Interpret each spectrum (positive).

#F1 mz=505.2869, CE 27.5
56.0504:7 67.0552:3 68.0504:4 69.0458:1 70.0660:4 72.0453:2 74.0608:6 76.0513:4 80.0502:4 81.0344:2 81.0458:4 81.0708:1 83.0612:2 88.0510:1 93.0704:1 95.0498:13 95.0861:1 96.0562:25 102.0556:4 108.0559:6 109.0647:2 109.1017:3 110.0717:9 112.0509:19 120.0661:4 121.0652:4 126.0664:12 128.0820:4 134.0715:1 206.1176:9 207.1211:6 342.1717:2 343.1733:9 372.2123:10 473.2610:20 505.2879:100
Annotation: Precursor loses CH4O to 473.2610. Small ions: 134.0715 C7H8N3+, 128.0820 C5H10N3O+, 126.0664 C5H8N3O+, 121.0652 C8H9O+, 120.0661 C4H10NO3+, 112.0509 C4H6N3O+, 110.0717 C5H8N3+, 109.1017 C8H13+, 109.0647 C7H9O+, 108.0559 C5H6N3+, 102.0556 C4H8NO2+, 96.0562 C4H6N3+, 95.0861 C7H11+, 95.0498 C6H7O+, 93.0704 C7H9+. Commonly read as 110.0717 (histidine immonium), though other structures fit. Candidate ion formulas, none certain: C22H41N4O9+ (80% of fragment height). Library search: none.

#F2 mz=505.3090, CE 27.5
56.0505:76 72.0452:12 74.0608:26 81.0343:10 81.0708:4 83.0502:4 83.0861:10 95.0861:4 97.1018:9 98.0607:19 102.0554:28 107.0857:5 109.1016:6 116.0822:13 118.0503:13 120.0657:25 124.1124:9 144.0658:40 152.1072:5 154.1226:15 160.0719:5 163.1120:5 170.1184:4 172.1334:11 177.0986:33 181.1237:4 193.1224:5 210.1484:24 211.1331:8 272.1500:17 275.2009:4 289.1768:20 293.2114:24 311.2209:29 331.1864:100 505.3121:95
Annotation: Small ions: 172.1334 C9H18NO2+, 154.1226 C9H16NO+, 144.0658 C6H10NO3+, 124.1124 C8H14N+, 120.0657 C4H10NO3+, 118.0503 C4H8NO3+, 116.0822 C4H10N3O+, 109.1016 C8H13+, 107.0857 C8H11+, 102.0554 C4H8NO2+, 98.0607 C5H8NO+, 97.1018 C7H13+, 83.0861 C6H11+. No formula scored well. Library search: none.

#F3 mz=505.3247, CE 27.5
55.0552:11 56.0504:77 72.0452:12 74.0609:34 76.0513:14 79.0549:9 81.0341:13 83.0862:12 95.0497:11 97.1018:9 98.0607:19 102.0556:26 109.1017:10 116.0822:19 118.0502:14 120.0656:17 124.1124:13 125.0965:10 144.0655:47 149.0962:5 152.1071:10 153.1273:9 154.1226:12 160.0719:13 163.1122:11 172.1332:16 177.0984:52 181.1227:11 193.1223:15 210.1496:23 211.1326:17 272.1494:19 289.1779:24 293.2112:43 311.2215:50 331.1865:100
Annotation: Small ions: 172.1332 C9H18NO2+, 163.1122 C11H15O+, 154.1226 C9H16NO+, 153.1273 C10H17O+, 152.1071 C9H14NO+, 149.0962 C10H13O+, 144.0655 C6H10NO3+, 125.0965 C8H13O+, 124.1124 C8H14N+, 120.0656 C4H10NO3+, 118.0502 C4H8NO3+, 116.0822 C4H10N3O+, 109.1017 C8H13+, 102.0556 C4H8NO2+, 98.0607 C5H8NO+, 97.1018 C7H13+, 95.0497 C6H7O+, 83.0862 C6H11+, 81.0341 C5H5O+, 79.0549 C6H7+. No formula scored well. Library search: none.

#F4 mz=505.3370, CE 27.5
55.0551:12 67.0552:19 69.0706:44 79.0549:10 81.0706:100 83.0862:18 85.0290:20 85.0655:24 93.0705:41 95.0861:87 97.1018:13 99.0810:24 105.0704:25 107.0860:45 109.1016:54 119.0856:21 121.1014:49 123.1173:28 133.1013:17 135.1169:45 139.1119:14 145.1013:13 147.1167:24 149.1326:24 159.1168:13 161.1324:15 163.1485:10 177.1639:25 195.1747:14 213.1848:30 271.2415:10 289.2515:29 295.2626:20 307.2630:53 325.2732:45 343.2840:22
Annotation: Precursor loses C6H10O5 to 343.2840, C6H12O6 to 325.2732. Candidate ion formulas, none certain: C26H49O9+ (90% of fragment height). Top candidate: [M+H]+ of C26H48O9. Under C26H49O9+: assigned ions: 343.2840 C20H39O4+, 325.2732 C20H37O3+, 307.2630 C20H35O2+, 295.2626 C19H35O2+, 271.2415 C20H31+, 213.1848 C13H25O2+, 195.1747 C13H23O+, 177.1639 C13H21+, 163.1485 C12H19+, 161.1324 C12H17+, 159.1168 C12H15+, 149.1326 C11H17+, 147.1167 C11H15+, 145.1013 C11H13+, 139.1119 C9H15O+, 135.1169 C10H15+, 133.1013 C10H13+, 123.1173 C9H15+, 121.1014 C9H13+, 119.0856 C9H11+, 109.1016 C8H13+, 107.0860 C8H11+, 105.0704 C8H9+, 99.0810 C6H11O+, 97.1018 C7H13+, 95.0861 C7H11+, 93.0705 C7H9+, 85.0655 C5H9O+, 85.0290 C4H5O2+, 83.0862 C6H11+, 81.0706 C6H9+, 79.0549 C6H7+, 69.0706 C5H9+, 67.0552 C5H7+, 55.0551 C4H7+. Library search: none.

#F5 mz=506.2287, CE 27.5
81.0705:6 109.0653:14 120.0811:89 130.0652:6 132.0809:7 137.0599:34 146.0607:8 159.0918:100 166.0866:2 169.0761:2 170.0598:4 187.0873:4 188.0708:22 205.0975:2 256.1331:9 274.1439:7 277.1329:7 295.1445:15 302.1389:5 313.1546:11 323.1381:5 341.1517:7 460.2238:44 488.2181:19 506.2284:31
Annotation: C28H32N3O6+; most likely C28H31N3O6 as [M+H]+. No structure assigned.
Fragment ions: 81.0705 C6H9+ | 109.0653 C7H9O+ | 120.0811 C8H10N+ | 130.0652 C9H8N+ | 132.0809 C9H10N+ | 137.0599 C8H9O2+ | 146.0607 C9H8NO+ | 159.0918 C10H11N2+ | 170.0598 C11H8NO+ | 188.0708 C11H10NO2+ | 256.1331 C16H18NO2+ | 274.1439 C16H20NO3+ | 295.1445 C18H19N2O2+ | 302.1389 C17H20NO4+ | 313.1546 C18H21N2O3+ | 460.2238 C27H30N3O4+ | 488.2181 C28H30N3O5+ | 506.2284 precursor
Structure candidates for C28H31N3O6 [M+H]+, most likely first: 15% O=C(C=CCCCCC(=O)NC(Cc1ccccc1)C(=O)O)NC(Cc1c[nH]c2ccccc12)C(=O)O (in silico) | 85% other

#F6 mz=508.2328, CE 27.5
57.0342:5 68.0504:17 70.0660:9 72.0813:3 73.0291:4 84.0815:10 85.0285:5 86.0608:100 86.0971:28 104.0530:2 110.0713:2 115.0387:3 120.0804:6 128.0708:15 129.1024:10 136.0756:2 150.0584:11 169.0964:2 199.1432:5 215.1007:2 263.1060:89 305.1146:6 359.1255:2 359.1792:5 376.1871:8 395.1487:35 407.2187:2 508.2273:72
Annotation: Small ions: 129.1024 C6H13N2O+, 128.0708 C6H10NO2+, 86.0971 C5H12N+, 86.0608 C4H8NO+, 85.0285 C4H5O2+. Commonly read as 86.0971 (leucine or isoleucine immonium), though other structures fit. No formula scored well. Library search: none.

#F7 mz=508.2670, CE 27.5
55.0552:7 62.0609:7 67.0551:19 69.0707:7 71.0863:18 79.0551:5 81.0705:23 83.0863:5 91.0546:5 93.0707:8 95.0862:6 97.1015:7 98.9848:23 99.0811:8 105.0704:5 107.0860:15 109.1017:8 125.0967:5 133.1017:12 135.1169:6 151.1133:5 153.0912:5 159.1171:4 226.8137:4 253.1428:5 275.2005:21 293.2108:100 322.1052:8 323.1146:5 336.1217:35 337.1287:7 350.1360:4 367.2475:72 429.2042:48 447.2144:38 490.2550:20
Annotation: Precursor loses C2H8NO4P to 367.2475. Candidate ion formulas, none certain: C23H43NO9P+ (80% of fragment height); C28H39NNaO6+ (77% of fragment height). Top candidate: [M+H]+ of C23H42NO9P. Under C23H43NO9P+: main product ions: 447.2144 C21H36O8P+, 429.2042 C21H34O7P+, 367.2475 C21H35O5+, 350.1360 C14H25NO7P+, 336.1217 C13H23NO7P+, 322.1052 C12H21NO7P+, 293.2108 C18H29O3+, 275.2005 C18H27O2+, 159.1171 C12H15+, 153.0912 C9H13O2+, 135.1169 C10H15+, 133.1017 C10H13+, 125.0967 C8H13O+, 109.1017 C8H13+, 107.0860 C8H11+, 105.0704 C8H9+, 99.0811 C6H11O+, 98.9848 H4O4P+, 97.1015 C7H13+, 95.0862 C7H11+, 93.0707 C7H9+, 91.0546 C7H7+, 83.0863 C6H11+, 81.0705 C6H9+, 79.0551 C6H7+, 71.0863 C5H11+, 69.0707 C5H9+, 67.0551 C5H7+, 62.0609 C2H8NO+, 55.0552 C4H7+. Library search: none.

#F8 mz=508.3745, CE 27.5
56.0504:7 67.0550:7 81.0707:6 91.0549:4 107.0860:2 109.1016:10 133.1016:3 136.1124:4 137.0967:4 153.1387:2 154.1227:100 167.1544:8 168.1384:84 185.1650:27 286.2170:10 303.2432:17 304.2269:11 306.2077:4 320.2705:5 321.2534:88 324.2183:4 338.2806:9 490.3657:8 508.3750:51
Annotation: Candidate ion formulas, none certain: C28H50N3O5+ (90% of fragment height). Top candidate: [M+H]+ of C28H49N3O5. Under C28H50N3O5+: peaks explained: 490.3657 C28H48N3O4+, 338.2806 C19H36N3O2+, 324.2183 C18H30NO4+, 321.2534 C19H33N2O2+, 320.2705 C19H34N3O+, 304.2269 C19H30NO2+, 303.2432 C19H31N2O+, 286.2170 C19H28NO+, 185.1650 C10H21N2O+, 168.1384 C10H18NO+, 167.1544 C10H19N2+, 154.1227 C9H16NO+, 137.0967 C9H13O+, 136.1124 C9H14N+, 109.1016 C8H13+, 81.0707 C6H9+, 67.0550 C5H7+, 56.0504 C3H6N+. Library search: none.

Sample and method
Source given for the study: Astragalus membranaceus
MS platform: Q Exactive
Study: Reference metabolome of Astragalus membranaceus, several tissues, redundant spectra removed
